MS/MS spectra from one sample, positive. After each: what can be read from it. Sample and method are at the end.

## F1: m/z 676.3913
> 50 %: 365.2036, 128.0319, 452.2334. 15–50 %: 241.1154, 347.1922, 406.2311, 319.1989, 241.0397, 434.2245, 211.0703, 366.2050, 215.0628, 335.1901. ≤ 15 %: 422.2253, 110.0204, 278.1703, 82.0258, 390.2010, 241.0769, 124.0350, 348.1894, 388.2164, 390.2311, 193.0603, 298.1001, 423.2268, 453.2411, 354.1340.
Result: Ion formula probably C32H55N5NaO9+. Another ion of the same compound would help confirm this. Estimated probability 0.58. Retention time: 2.3 min.
Peaks: m/z 82.0258 C2H5NNaO+; m/z 110.0204 C3H5NNaO2+; m/z 128.0319 C3H7NNaO3+

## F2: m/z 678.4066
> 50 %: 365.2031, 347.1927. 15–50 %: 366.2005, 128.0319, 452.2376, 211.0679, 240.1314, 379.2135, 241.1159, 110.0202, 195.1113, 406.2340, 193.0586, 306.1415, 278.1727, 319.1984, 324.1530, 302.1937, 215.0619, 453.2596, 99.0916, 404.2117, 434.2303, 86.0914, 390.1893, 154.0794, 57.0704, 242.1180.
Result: Ion C32H57N5NaO9+, likely [M+Na]+ of C32H57N5O9; structure open. Another ion of the same compound would help confirm this. Estimated probability 0.84. Retention time: 2.3 min.
Peaks: m/z 57.0704 C4H9+; m/z 99.0916 C5H11N2+; m/z 110.0202 C3H5NNaO2+; m/z 128.0319 C3H7NNaO3+; m/z 242.1180 C15H16NO2+

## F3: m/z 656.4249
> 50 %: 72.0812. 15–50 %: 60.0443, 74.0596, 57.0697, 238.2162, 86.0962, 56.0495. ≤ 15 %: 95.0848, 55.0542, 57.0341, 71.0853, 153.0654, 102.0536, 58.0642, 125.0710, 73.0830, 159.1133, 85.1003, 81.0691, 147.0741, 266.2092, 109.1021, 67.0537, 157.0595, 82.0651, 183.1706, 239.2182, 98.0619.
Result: The ion is C32H58N5O9+. A better scan would help confirm this. Estimated probability 0.92. Retention time: 2.3 min.
Peaks: m/z 55.0542 C4H7+; m/z 56.0495 C3H6N+; m/z 57.0341 C3H5O+; m/z 57.0697 C4H9+; m/z 58.0642 C3H8N+; m/z 60.0443 C2H6NO+; m/z 67.0537 C5H7+; m/z 71.0853 C5H11+; m/z 72.0812 C4H10N+; m/z 74.0596 C3H8NO+; m/z 81.0691 C6H9+; m/z 82.0651 C5H8N+; m/z 85.1003 C6H13+; m/z 86.0962 C5H12N+; m/z 95.0848 C7H11+; m/z 102.0536 C4H8NO2+; m/z 109.1021 C8H13+; m/z 125.0710 C6H9N2O+; m/z 153.0654 C7H9N2O2+; m/z 157.0595 C6H9N2O3+; m/z 159.1133 C7H15N2O2+; m/z 238.2162 C15H28NO+

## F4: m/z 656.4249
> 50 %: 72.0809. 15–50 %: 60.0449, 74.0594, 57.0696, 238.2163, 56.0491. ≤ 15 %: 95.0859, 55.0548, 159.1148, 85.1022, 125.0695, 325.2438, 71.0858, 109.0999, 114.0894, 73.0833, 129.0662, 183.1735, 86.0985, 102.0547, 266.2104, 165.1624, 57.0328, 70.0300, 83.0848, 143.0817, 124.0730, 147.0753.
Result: The ion is C32H58N5O9+. A better scan would help confirm this. Estimated probability 0.90. Retention time: 2.3 min.
Peaks: m/z 55.0548 C4H7+; m/z 56.0491 C3H6N+; m/z 57.0696 C4H9+; m/z 60.0449 C2H6NO+; m/z 71.0858 C5H11+; m/z 72.0809 C4H10N+; m/z 74.0594 C3H8NO+; m/z 85.1022 C6H13+; m/z 95.0859 C7H11+; m/z 102.0547 C4H8NO2+; m/z 109.0999 C8H13+; m/z 125.0695 C6H9N2O+; m/z 129.0662 C5H9N2O2+; m/z 159.1148 C12H15+; m/z 183.1735 C12H23O+; m/z 238.2163 C15H28NO+; m/z 325.2438 C13H33N4O5+

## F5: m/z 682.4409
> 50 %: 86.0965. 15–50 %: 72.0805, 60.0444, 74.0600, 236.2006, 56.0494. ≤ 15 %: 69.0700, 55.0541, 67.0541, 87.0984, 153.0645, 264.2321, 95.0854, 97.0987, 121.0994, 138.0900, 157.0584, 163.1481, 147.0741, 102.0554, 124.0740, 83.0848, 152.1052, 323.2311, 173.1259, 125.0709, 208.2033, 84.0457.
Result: Ion formula probably C34H60N5O9+. Estimated probability 0.56. Retention time: 2.4 min.
Possible structures for C34H59N5O9 [M+H]+ (probability): CCCCCCC=CCCCC(=O)NC1C(=O)NC(CO)C(=O)NC(CO)C(=O)NC(C(C)CC)C(=O)NC(C(C)CC)C(=O)OC1C (in silico), p=0.09; Stephensiolide H, CCCCCCCC=CCCCC(=O)NC1C(=O)NC(CO)C(=O)NC(CO)C(=O)NC(C(C)C)C(=O)NC(C(C)CC)C(=O)OC1C, p=0.03; something else, p=0.88
Peaks: m/z 55.0541 C4H7+; m/z 56.0494 C3H6N+; m/z 60.0444 C2H6NO+; m/z 67.0541 C5H7+; m/z 69.0700 C5H9+; m/z 72.0805 C4H10N+; m/z 74.0600 C3H8NO+; m/z 83.0848 C6H11+; m/z 84.0457 C4H6NO+; m/z 86.0965 C5H12N+; m/z 95.0854 C7H11+; m/z 102.0554 C4H8NO2+; m/z 121.0994 C9H13+; m/z 125.0709 C6H9N2O+; m/z 138.0900 C8H12NO+; m/z 153.0645 C7H9N2O2+; m/z 163.1481 C12H19+; m/z 208.2033 C14H26N+; m/z 236.2006 C15H26NO+; m/z 264.2321 C17H30NO+

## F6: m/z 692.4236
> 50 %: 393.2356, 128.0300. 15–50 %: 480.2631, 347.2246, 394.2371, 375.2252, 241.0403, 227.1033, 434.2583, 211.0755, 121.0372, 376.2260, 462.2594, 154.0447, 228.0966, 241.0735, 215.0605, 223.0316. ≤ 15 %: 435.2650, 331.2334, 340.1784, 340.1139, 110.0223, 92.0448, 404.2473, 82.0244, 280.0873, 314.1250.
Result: Ion C33H59N5NaO9+, likely [M+Na]+ of C33H59N5O9; structure open. A better scan would help confirm this. Estimated probability 0.86. Retention time: 2.4 min.
Possible structures for C33H59N5O9 [M+Na]+ (probability): Stephensiolide I, CCCCCCCCCCCC(=O)NC1C(=O)NC(CO)C(=O)NC(CO)C(=O)NC(C(C)C)C(=O)NC(C(C)CC)C(=O)OC1C, p=0.11; something else, p=0.89
Peaks: m/z 121.0372 C4H6N2NaO+; m/z 211.0755 C14H11O2+

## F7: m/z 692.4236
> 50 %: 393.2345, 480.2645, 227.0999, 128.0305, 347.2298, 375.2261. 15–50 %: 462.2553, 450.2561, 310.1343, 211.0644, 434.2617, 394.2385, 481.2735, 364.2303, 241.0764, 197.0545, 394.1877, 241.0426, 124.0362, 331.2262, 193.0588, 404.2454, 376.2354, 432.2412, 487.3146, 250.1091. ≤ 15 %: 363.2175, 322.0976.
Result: Ion C33H59N5NaO9+, likely [M+Na]+ of C33H59N5O9; structure open. A better scan would help confirm this. Estimated probability 0.86. Retention time: 2.4 min.
Possible structures for C33H59N5O9 [M+Na]+ (probability): Stephensiolide I, CCCCCCCCCCCC(=O)NC1C(=O)NC(CO)C(=O)NC(CO)C(=O)NC(C(C)C)C(=O)NC(C(C)CC)C(=O)OC1C, p=0.11; something else, p=0.89
Peaks: m/z 128.0305 C3H7NNaO3+

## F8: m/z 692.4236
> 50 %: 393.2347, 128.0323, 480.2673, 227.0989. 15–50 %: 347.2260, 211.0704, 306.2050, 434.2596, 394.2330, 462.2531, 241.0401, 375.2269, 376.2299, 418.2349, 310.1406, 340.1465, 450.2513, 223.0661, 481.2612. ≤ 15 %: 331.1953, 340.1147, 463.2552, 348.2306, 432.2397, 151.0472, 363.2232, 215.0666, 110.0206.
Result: Ion C33H59N5NaO9+, likely [M+Na]+ of C33H59N5O9; structure open. Estimated probability 0.88. Retention time: 2.4 min.
Possible structures for C33H59N5O9 [M+Na]+ (probability): Stephensiolide I, CCCCCCCCCCCC(=O)NC1C(=O)NC(CO)C(=O)NC(CO)C(=O)NC(C(C)C)C(=O)NC(C(C)CC)C(=O)OC1C, p=0.12; something else, p=0.88
Peaks: m/z 110.0206 C3H5NNaO2+; m/z 418.2349 C22H32N3O5+

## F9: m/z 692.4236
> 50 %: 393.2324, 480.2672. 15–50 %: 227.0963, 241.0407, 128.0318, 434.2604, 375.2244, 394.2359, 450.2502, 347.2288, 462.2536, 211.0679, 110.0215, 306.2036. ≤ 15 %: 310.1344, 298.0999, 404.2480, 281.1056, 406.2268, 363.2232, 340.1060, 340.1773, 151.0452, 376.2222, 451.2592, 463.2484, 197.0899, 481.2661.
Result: Ion C33H59N5NaO9+, likely [M+Na]+ of C33H59N5O9; structure open. A better scan would help confirm this. Estimated probability 0.86. Retention time: 2.4 min.
Possible structures for C33H59N5O9 [M+Na]+ (probability): Stephensiolide I, CCCCCCCCCCCC(=O)NC1C(=O)NC(CO)C(=O)NC(CO)C(=O)NC(C(C)C)C(=O)NC(C(C)CC)C(=O)OC1C, p=0.11; something else, p=0.89
Peaks: m/z 110.0215 C3H5NNaO2+; m/z 128.0318 C3H7NNaO3+; m/z 227.0963 C5H15N4O6+

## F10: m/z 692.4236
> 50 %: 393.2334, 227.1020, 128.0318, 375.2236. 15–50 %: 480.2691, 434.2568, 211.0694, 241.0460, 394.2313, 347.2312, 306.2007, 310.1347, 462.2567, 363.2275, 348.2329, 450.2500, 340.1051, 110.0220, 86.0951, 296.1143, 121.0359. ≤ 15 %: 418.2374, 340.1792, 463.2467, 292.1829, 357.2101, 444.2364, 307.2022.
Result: Ion C33H59N5NaO9+, likely [M+Na]+ of C33H59N5O9; structure open. A better scan would help confirm this. Estimated probability 0.86. Retention time: 2.4 min.
Possible structures for C33H59N5O9 [M+Na]+ (probability): Stephensiolide I, CCCCCCCCCCCC(=O)NC1C(=O)NC(CO)C(=O)NC(CO)C(=O)NC(C(C)C)C(=O)NC(C(C)CC)C(=O)OC1C, p=0.11; something else, p=0.89
Peaks: m/z 86.0951 C5H12N+; m/z 128.0318 C3H7NNaO3+; m/z 292.1829 C12H26N3O5+

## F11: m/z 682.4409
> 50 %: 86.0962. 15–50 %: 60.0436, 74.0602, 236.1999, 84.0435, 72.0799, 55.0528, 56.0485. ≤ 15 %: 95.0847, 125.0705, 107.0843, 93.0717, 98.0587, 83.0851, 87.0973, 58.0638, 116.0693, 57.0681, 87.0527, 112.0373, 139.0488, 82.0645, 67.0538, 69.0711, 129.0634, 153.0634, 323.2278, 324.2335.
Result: Ion formula probably C34H60N5O9+. Estimated probability 0.56. Retention time: 2.4 min.
Possible structures for C34H59N5O9 [M+H]+ (probability): CCCCCCC=CCCCC(=O)NC1C(=O)NC(CO)C(=O)NC(CO)C(=O)NC(C(C)CC)C(=O)NC(C(C)CC)C(=O)OC1C (in silico), p=0.09; Stephensiolide H, CCCCCCCC=CCCCC(=O)NC1C(=O)NC(CO)C(=O)NC(CO)C(=O)NC(C(C)C)C(=O)NC(C(C)CC)C(=O)OC1C, p=0.03; something else, p=0.88
Peaks: m/z 55.0528 C4H7+; m/z 56.0485 C3H6N+; m/z 57.0681 C4H9+; m/z 58.0638 C3H8N+; m/z 60.0436 C2H6NO+; m/z 67.0538 C5H7+; m/z 69.0711 C5H9+; m/z 72.0799 C4H10N+; m/z 74.0602 C3H8NO+; m/z 82.0645 C5H8N+; m/z 83.0851 C6H11+; m/z 84.0435 C4H6NO+; m/z 86.0962 C5H12N+; m/z 95.0847 C7H11+; m/z 98.0587 C5H8NO+; m/z 107.0843 C8H11+; m/z 116.0693 C5H10NO2+; m/z 125.0705 C6H9N2O+; m/z 139.0488 C6H7N2O2+; m/z 236.1999 C15H26NO+; m/z 323.2278 C13H31N4O5+; m/z 324.2335 C22H30NO+

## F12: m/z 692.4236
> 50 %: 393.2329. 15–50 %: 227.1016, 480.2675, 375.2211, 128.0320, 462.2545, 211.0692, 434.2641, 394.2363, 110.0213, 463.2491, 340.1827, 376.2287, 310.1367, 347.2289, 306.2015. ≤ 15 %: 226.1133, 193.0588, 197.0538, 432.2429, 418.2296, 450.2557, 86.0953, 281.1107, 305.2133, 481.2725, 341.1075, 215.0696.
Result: Ion C33H59N5NaO9+, likely [M+Na]+ of C33H59N5O9; structure open. A better scan would help confirm this. Estimated probability 0.86. Retention time: 2.4 min.
Possible structures for C33H59N5O9 [M+Na]+ (probability): Stephensiolide I, CCCCCCCCCCCC(=O)NC1C(=O)NC(CO)C(=O)NC(CO)C(=O)NC(C(C)C)C(=O)NC(C(C)CC)C(=O)OC1C, p=0.11; something else, p=0.89
Peaks: m/z 86.0953 C5H12N+; m/z 110.0213 C3H5NNaO2+; m/z 128.0320 C3H7NNaO3+; m/z 215.0696 C13H11O3+

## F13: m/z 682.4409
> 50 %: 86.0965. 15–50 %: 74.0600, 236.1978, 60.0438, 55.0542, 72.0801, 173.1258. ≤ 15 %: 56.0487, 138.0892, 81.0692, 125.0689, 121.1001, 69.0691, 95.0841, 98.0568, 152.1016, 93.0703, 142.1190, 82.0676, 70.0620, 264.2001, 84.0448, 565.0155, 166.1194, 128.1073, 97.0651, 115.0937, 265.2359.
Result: Ion formula probably C34H60N5O9+. Estimated probability 0.56. Retention time: 2.4 min.
Possible structures for C34H59N5O9 [M+H]+ (probability): CCCCCCC=CCCCC(=O)NC1C(=O)NC(CO)C(=O)NC(CO)C(=O)NC(C(C)CC)C(=O)NC(C(C)CC)C(=O)OC1C (in silico), p=0.09; Stephensiolide H, CCCCCCCC=CCCCC(=O)NC1C(=O)NC(CO)C(=O)NC(CO)C(=O)NC(C(C)C)C(=O)NC(C(C)CC)C(=O)OC1C, p=0.03; something else, p=0.88
Peaks: m/z 55.0542 C4H7+; m/z 56.0487 C3H6N+; m/z 60.0438 C2H6NO+; m/z 69.0691 C5H9+; m/z 72.0801 C4H10N+; m/z 74.0600 C3H8NO+; m/z 81.0692 C6H9+; m/z 84.0448 C4H6NO+; m/z 86.0965 C5H12N+; m/z 93.0703 C7H9+; m/z 95.0841 C7H11+; m/z 97.0651 C6H9O+; m/z 121.1001 C9H13+; m/z 128.1073 C7H14NO+; m/z 152.1016 C4H14N3O3+; m/z 166.1194 C5H16N3O3+; m/z 264.2001 C10H26N5O3+; m/z 265.2359 C15H29N4+

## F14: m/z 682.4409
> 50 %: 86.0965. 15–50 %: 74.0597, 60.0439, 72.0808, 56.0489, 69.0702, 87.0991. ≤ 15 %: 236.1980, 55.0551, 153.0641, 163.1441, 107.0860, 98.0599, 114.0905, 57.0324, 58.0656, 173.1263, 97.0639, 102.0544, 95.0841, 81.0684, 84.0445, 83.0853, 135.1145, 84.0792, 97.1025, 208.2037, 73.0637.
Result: Ion formula probably C34H60N5O9+. Estimated probability 0.56. Retention time: 2.4 min.
Possible structures for C34H59N5O9 [M+H]+ (probability): CCCCCCC=CCCCC(=O)NC1C(=O)NC(CO)C(=O)NC(CO)C(=O)NC(C(C)CC)C(=O)NC(C(C)CC)C(=O)OC1C (in silico), p=0.09; Stephensiolide H, CCCCCCCC=CCCCC(=O)NC1C(=O)NC(CO)C(=O)NC(CO)C(=O)NC(C(C)C)C(=O)NC(C(C)CC)C(=O)OC1C, p=0.03; something else, p=0.88
Peaks: m/z 55.0551 C4H7+; m/z 56.0489 C3H6N+; m/z 57.0324 C3H5O+; m/z 58.0656 C3H8N+; m/z 60.0439 C2H6NO+; m/z 69.0702 C5H9+; m/z 72.0808 C4H10N+; m/z 73.0637 C4H9O+; m/z 74.0597 C3H8NO+; m/z 81.0684 C6H9+; m/z 83.0853 C6H11+; m/z 84.0445 C4H6NO+; m/z 84.0792 C5H10N+; m/z 86.0965 C5H12N+; m/z 95.0841 C7H11+; m/z 97.0639 C6H9O+; m/z 98.0599 C5H8NO+; m/z 102.0544 C4H8NO2+; m/z 107.0860 C8H11+; m/z 114.0905 C6H12NO+; m/z 163.1441 C7H19N2O2+; m/z 208.2037 C14H26N+

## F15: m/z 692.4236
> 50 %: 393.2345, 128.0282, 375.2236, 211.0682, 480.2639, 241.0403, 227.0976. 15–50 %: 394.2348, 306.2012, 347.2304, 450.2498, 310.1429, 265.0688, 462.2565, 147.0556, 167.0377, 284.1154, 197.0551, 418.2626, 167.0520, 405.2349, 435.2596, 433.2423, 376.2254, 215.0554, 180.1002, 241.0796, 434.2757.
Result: Ion C33H59N5NaO9+, likely [M+Na]+ of C33H59N5O9; structure open. A better scan would help confirm this. Estimated probability 0.85. Retention time: 2.4 min.
Possible structures for C33H59N5O9 [M+Na]+ (probability): Stephensiolide I, CCCCCCCCCCCC(=O)NC1C(=O)NC(CO)C(=O)NC(CO)C(=O)NC(C(C)C)C(=O)NC(C(C)CC)C(=O)OC1C, p=0.11; something else, p=0.89
Peaks: m/z 147.0556 C8H7N2O+; m/z 167.0520 C4H8N4NaO2+

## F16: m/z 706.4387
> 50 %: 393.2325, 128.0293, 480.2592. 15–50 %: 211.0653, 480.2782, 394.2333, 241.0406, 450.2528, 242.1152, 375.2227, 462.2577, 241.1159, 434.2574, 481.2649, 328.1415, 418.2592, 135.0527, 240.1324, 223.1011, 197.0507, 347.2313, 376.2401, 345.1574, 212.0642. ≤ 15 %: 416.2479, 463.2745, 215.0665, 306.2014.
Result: Ion formula probably C34H61N5NaO9+. Another ion of the same compound would help confirm this. Estimated probability 0.71. Retention time: 2.4 min.
Peaks: m/z 135.0527 C5H8N2NaO+; m/z 211.0653 C4H11N4O6+; m/z 223.1011 C6H15N4O5+

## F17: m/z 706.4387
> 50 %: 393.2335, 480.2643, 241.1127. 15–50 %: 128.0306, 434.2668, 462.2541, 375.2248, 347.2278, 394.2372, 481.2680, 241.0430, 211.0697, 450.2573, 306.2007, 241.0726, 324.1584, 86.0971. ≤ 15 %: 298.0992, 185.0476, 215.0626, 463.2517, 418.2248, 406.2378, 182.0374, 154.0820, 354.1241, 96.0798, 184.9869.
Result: Ion C34H61N5NaO9+, likely [M+Na]+ of C34H61N5O9; structure open. Another ion of the same compound would help confirm this. Estimated probability 0.75. Retention time: 2.5 min.
Peaks: m/z 86.0971 C5H12N+; m/z 96.0798 C6H10N+; m/z 128.0306 C3H7NNaO3+

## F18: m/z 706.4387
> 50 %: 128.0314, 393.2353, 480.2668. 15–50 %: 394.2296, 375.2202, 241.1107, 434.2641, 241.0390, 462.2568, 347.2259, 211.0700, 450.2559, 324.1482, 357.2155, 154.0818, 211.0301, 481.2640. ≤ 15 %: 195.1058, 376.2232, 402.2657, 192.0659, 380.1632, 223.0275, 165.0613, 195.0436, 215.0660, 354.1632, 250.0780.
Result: Ion C34H61N5NaO9+, likely [M+Na]+ of C34H61N5O9; structure open. Another ion of the same compound would help confirm this. Estimated probability 0.72. Retention time: 2.5 min.
Peaks: m/z 128.0314 C3H7NNaO3+; m/z 192.0659 C10H10NO3+; m/z 195.0436 C13H7O2+

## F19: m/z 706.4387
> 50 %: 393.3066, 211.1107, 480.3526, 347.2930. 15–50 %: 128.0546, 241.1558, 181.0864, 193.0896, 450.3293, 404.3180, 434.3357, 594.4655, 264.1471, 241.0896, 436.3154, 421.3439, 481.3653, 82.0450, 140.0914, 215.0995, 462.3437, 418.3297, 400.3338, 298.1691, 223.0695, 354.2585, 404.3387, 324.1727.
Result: Ion formula probably C34H61N5NaO9+. Another ion of the same compound would help confirm this. Estimated probability 0.59. Retention time: 2.5 min.
Peaks: m/z 181.0864 C10H13O3+; m/z 298.1691 C9H24N5O6+; m/z 400.3338 C25H42N3O+

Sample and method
Source: Antarctic bacteria
Mass spectrometer: Agilent QTOF
This injection: medium: CGA; treatment: lipopolysaccharide (LPS)
Dataset: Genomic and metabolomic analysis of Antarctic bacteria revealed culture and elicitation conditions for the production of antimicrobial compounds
